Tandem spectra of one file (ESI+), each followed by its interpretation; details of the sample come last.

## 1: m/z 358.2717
70.0654|0.073 "C4H8N+",84.0808|0.107 "C5H10N+",86.0965|1.000 "C5H12N+",89.0598|0.416,102.0675|0.072,133.0859|0.193,199.1804|0.419 "C11H23N2O+",204.0632|0.273,206.0423|0.076,227.1755|0.137 "C12H23N2O2+"
[M+H]+ of C18H35N3O4; a weak lead is Leu-Leu-Ile, CCC(C)C(NC(=O)C(CC(C)C)NC(=O)C(N)CC(C)C)C(=O)O or something close to it. Retention time: 2.7 min.

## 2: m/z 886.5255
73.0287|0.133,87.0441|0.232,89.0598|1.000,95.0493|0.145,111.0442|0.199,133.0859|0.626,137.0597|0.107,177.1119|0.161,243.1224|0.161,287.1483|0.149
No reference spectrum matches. Formula: undetermined. Fragments with one fitting formula: 89.0598 C4H9O2+, 87.0441 C4H7O2+, 73.0287 C3H5O2+. Commonly read as 89.0598 (polyethylene glycol unit), though other structures fit. Retention time: 2.6 min.

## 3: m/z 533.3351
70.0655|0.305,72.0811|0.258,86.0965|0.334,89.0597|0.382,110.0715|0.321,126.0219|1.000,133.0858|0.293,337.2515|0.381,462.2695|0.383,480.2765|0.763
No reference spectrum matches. Formula: undetermined. Fragments with one fitting formula: 89.0597 C4H9O2+, 86.0965 C5H12N+, 72.0811 C4H10N+, 70.0655 C4H8N+. Commonly read as 89.0597 (polyethylene glycol unit), 86.0965 (leucine or isoleucine immonium), 70.0655 (proline immonium), though other structures fit. Retention time: 3.1 min.

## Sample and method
Species: Mus musculus
MS platform: Q Exactive
Study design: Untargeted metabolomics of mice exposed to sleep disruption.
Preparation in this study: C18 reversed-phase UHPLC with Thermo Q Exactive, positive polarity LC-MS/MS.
Strain: C57BL/6N
Treatment: sleep disruption (group not specified)
Method: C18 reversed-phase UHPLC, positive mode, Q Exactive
Title: ONR MouseStudy
MassIVE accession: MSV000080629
